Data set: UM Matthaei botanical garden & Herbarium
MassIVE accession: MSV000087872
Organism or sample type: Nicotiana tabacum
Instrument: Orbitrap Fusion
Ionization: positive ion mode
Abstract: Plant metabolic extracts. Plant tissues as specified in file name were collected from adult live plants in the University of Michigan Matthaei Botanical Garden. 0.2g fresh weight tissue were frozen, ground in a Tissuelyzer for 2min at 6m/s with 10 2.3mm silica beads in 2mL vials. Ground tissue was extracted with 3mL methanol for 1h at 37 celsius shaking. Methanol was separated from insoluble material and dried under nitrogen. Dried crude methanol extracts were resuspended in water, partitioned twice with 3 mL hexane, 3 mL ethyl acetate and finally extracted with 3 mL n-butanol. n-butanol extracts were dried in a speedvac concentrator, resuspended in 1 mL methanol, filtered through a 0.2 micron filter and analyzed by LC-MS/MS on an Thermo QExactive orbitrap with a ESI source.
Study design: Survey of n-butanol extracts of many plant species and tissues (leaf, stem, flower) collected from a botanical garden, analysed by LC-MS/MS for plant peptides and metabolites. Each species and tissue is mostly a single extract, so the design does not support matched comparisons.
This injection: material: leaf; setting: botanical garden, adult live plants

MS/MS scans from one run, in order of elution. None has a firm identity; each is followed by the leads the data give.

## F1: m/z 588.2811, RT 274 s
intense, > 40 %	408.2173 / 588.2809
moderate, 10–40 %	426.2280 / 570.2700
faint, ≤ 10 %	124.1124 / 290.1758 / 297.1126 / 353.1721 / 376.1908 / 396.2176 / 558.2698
Likely formula C31H41NO10 ([M+H]+, ion C31H42NO10+).
Annotated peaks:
  588.2809 precursor
  570.2700 C31H40NO9+ (loss of H2O)
  558.2698 C30H40NO9+ (loss of CH2O)
  426.2280 C25H32NO5+
  408.2173 C25H30NO4+
  396.2176 C24H30NO4+
  376.1908 C24H26NO3+
  297.1126 C18H17O4+
  124.1124 C8H14N+

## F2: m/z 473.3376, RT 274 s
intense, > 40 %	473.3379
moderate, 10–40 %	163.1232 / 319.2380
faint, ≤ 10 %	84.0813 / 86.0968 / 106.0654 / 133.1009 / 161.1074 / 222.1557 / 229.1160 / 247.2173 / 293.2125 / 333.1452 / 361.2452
Ion formula probably C28H45N2O4+. A better scan would help confirm this.
Annotated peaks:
  473.3379 precursor
  319.2380 C19H31N2O2+
  293.2125 C18H29O3+
  247.2173 C16H27N2+
  163.1232 C10H15N2+
  161.1074 C10H13N2+
  133.1009 C10H13+
  106.0654 C7H8N+
  86.0968 C5H12N+
  84.0813 C5H10N+

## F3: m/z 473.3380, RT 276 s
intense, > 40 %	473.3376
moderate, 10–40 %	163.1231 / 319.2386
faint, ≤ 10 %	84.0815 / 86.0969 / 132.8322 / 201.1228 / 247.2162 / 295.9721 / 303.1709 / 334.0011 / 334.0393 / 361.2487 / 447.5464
Tentative formulas, best first: C28H45N2O4+ (72% of fragment height). If C28H45N2O4+: peaks explained: 361.2487 C21H33N2O3+, 319.2386 C19H31N2O2+, 163.1231 C10H15N2+, 86.0969 C5H12N+, 84.0815 C5H10N+.

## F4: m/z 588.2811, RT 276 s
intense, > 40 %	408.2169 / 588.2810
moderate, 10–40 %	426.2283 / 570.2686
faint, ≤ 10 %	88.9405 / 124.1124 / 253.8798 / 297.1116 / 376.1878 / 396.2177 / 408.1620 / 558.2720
Likely formula C31H41NO10 ([M+H]+, ion C31H42NO10+).
Annotated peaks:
  588.2810 precursor
  558.2720 C30H40NO9+ (loss of CH2O)
  426.2283 C25H32NO5+
  396.2177 C24H30NO4+
  124.1124 C8H14N+

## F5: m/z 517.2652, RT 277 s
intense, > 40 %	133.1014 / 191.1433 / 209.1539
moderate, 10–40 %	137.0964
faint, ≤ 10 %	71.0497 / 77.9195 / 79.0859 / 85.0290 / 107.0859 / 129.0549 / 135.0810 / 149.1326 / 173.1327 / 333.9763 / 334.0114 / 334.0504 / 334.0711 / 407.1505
Tentatively Gusanlungionoside A, CC1=CC(=O)CC(C)(C)C1C=CC(C)OC1OC(CO)C(O)C(O)C1OC1OC(C)C(O)C(O)C1O or a related isomer (C25H40O11, [M+H]+). Likely class: Fatty Acyls.
Annotated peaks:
  209.1539 C13H21O2+
  191.1433 C13H19O+
  173.1327 C13H17+
  149.1326 C11H17+
  137.0964 C9H13O+
  135.0810 C9H11O+
  133.1014 C10H13+
  107.0859 C8H11+
  85.0290 C4H5O2+
Chance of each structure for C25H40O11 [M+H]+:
  Gusanlungionoside A, CC1=CC(=O)CC(C)(C)C1C=CC(C)OC1OC(CO)C(O)C(O)C1OC1OC(C)C(O)C(O)C1O: 6%
  Eriojaposide B, CC1=CC(=O)CC(C)(C)C1C=CC(C)OC1OC(COC2OC(C)C(O)C(O)C2O)C(O)C(O)C1O: 4%
  other: 90%

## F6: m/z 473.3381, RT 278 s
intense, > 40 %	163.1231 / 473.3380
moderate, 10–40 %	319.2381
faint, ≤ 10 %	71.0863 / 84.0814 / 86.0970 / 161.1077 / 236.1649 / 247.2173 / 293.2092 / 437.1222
Tentative formulas, best first: C28H45N2O4+ (87% of fragment height). If right, neutral C28H44N2O4, [M+H]+. If C28H45N2O4+: main product ions: 319.2381 C19H31N2O2+, 247.2173 C16H27N2+, 236.1649 C14H22NO2+, 163.1231 C10H15N2+, 161.1077 C10H13N2+, 86.0970 C5H12N+, 84.0814 C5H10N+.

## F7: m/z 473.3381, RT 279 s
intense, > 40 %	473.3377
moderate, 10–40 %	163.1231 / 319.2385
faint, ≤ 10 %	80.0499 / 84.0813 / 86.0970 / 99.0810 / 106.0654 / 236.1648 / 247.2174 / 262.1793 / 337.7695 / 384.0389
Tentative formulas, best first: C28H45N2O4+ (84% of fragment height). If right, neutral C28H44N2O4, [M+H]+. If C28H45N2O4+: assigned ions: 319.2385 C19H31N2O2+, 247.2174 C16H27N2+, 236.1648 C14H22NO2+, 163.1231 C10H15N2+, 106.0654 C7H8N+, 84.0813 C5H10N+.

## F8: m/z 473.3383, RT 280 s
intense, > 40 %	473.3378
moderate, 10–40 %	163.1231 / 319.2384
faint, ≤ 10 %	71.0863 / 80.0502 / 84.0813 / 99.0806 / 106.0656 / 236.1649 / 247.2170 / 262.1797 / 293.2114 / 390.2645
Tentative formulas, best first: C28H45N2O4+ (91% of fragment height). Low-mass fragments fit 163.1231 C10H15N2+.

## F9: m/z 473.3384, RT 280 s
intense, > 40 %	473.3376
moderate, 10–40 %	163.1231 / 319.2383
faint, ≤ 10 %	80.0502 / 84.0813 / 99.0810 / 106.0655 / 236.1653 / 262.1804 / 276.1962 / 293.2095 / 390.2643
Tentative formulas, best first: C28H45N2O4+ (92% of fragment height). Low-mass fragments fit 163.1231 C10H15N2+, 84.0813 C5H10N+.

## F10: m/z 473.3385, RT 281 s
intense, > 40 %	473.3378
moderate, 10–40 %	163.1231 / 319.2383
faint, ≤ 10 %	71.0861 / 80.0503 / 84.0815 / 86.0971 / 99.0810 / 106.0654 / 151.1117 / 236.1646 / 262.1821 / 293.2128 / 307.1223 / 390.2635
Tentative formulas, best first: C28H45N2O4+ (88% of fragment height). Low-mass fragments fit 163.1231 C10H15N2+, 106.0654 C7H8N+.

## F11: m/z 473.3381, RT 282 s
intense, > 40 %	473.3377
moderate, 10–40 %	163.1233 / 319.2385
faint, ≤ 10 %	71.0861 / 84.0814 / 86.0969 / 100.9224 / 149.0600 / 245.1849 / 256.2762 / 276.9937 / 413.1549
Tentative formulas, best first: C28H45N2O4+ (77% of fragment height). If right, neutral C28H44N2O4, [M+H]+. If C28H45N2O4+: fragment formulas: 319.2385 C19H31N2O2+, 163.1233 C10H15N2+, 149.0600 C9H9O2+, 86.0969 C5H12N+, 84.0814 C5H10N+, 71.0861 C5H11+.

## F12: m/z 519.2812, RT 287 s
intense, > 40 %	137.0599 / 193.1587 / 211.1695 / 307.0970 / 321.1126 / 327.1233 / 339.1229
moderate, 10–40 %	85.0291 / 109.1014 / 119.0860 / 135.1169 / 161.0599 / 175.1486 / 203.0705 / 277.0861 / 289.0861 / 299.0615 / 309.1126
Likely formula C25H42O11 ([M+H]+, ion C25H43O11+). Likely class: Fatty Acyls.
Annotated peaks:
  299.0615 C9H15O11+
  277.0861 C18H13O3+
  211.1695 C13H23O2+
  203.0705 C12H11O3+
  193.1587 C13H21O+
  175.1486 C13H19+
  161.0599 C10H9O2+
  137.0599 C8H9O2+
  135.1169 C10H15+
  119.0860 C9H11+
  109.1014 C8H13+
  85.0291 C4H5O2+
Chance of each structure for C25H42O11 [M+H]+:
  Gusanlungionoside D, CC1=CC(=O)CC(C)(C)C1CCC(C)OC1OC(CO)C(O)C(O)C1OC1OC(C)C(O)C(O)C1O: 18%
  Blumenol C O-[rhamnosyl-(1->6)-glucoside], CC1=CC(=O)CC(C)(C)C1CCC(C)OC1OC(COC2OC(C)C(O)C(O)C2O)C(O)C(O)C1O: 13%
  CC1=CC(=O)CC(C)(C)C1CCC(C)OC1OC(CO)C(OC2OC(C)C(O)C(O)C2O)C(O)C1O (in silico): 6%
  other: 63%

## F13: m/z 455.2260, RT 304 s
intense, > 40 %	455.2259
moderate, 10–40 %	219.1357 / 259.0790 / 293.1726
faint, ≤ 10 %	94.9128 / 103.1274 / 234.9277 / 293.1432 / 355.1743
Ion formula probably C21H36NaO9+.
Annotated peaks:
  455.2259 precursor
  293.1726 C15H26NaO4+
  259.0790 C9H16NaO7+
  219.1357 C12H20NaO2+

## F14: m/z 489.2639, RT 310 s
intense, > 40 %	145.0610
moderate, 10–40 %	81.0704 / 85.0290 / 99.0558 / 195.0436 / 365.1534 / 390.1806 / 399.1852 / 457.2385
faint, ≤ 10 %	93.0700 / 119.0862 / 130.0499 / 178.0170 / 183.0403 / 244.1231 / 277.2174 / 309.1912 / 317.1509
Precursor loses CH4O to 457.2385. Low-mass fragments fit 145.0610 C5H9N2O3+, 130.0499 C5H8NO3+, 119.0862 C9H11+, 99.0558 C4H7N2O+, 93.0700 C7H9+, 85.0290 C4H5O2+, 81.0704 C6H9+.

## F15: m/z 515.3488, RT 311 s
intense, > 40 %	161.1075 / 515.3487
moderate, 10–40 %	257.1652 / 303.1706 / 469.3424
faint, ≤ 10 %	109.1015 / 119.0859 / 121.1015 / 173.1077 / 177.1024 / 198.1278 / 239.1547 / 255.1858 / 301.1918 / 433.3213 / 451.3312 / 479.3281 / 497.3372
Tentative formulas, best first: C30H47N2O5+ (100% of fragment height). If right, neutral C30H46N2O5, [M+H]+. If C30H47N2O5+: fragment formulas: 497.3372 C30H45N2O4+, 469.3424 C29H45N2O3+, 303.1706 C17H23N2O3+, 301.1918 C18H25N2O2+, 257.1652 C16H21N2O+, 255.1858 C17H23N2+, 239.1547 C16H19N2+, 198.1278 C14H16N+, 177.1024 C10H13N2O+, 161.1075 C10H13N2+, 121.1015 C9H13+.
